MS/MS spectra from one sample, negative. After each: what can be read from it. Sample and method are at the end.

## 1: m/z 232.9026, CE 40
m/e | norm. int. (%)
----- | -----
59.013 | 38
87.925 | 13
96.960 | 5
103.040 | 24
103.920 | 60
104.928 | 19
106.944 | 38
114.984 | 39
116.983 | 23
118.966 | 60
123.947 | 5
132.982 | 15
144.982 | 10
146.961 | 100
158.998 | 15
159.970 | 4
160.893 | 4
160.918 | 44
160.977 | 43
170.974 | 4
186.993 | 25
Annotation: Reads as inorganic or metal-containing ion. (p = 0.80) The spectrum may be mixed. tR 2.1 min.

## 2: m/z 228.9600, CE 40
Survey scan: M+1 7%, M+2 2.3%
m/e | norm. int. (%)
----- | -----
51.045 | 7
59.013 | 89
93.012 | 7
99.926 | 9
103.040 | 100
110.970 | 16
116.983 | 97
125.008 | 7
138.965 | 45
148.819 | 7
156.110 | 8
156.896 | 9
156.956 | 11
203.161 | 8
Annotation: Reads as inorganic or metal-containing ion. This scan alone may not settle the call. (p = 0.78). tR 2.1 min.

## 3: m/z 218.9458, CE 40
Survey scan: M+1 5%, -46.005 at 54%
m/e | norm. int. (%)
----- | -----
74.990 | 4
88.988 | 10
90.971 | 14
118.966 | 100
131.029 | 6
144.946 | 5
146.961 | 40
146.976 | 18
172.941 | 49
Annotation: Reads as inorganic or metal-containing ion. (p = 0.80). tR 2.1 min.

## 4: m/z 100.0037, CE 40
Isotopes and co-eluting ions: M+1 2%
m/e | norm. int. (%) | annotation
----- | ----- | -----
72.993 | 100 | C2HO3- (HCN lost)
100.004 | 13 | precursor
Annotation: Ion formula probably C3H2NO3-. (p = 0.55). tR 2.1 min.

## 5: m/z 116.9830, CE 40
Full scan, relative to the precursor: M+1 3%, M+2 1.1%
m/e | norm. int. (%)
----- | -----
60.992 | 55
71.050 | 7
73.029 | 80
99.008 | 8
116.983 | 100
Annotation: Ion formula probably C3HO5-. tR 2.1 min.

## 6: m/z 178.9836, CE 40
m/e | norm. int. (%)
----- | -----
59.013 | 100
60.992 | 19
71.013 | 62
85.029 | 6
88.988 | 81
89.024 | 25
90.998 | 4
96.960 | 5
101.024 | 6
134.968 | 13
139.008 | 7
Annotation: The ion at 88.988 would be the monomer if this is a proton-bound dimer. The spectrum may be mixed. tR 2.1 min.

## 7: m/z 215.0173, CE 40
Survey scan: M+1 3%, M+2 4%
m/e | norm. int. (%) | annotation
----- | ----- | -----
57.034 | 28 | C3H5O-
59.013 | 11 | C2H3O2-
60.992 | 19 | CHO3-
88.988 | 100 | C2HO4-
96.960 | 18 | 
97.027 | 34 | C3H4F3-
103.040 | 23 | 
129.037 | 21 | 
143.033 | 45 | C4H6F3O2- (C2O3 lost)
187.022 | 6 | C5H6F3O4- (CO lost)
Annotation: C6H6F3O5-; most likely C4H6O3 as [M+CF3COO]-. No structure assigned. Another ion of the same compound would help confirm this. (p = 0.77). tR 2.1 min.

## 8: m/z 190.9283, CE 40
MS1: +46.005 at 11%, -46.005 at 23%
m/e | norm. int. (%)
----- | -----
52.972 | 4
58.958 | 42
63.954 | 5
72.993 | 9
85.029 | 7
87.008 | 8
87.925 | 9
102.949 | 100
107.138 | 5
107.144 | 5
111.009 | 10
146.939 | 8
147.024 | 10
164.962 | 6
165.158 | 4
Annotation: Reads as inorganic or metal-containing ion. (p = 0.80). tR 2.1 min.

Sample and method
Organism or sample type: Canis lupus familiaris
Acquired on: Thermo Q Exactive Orbitrap
Material: serum
Run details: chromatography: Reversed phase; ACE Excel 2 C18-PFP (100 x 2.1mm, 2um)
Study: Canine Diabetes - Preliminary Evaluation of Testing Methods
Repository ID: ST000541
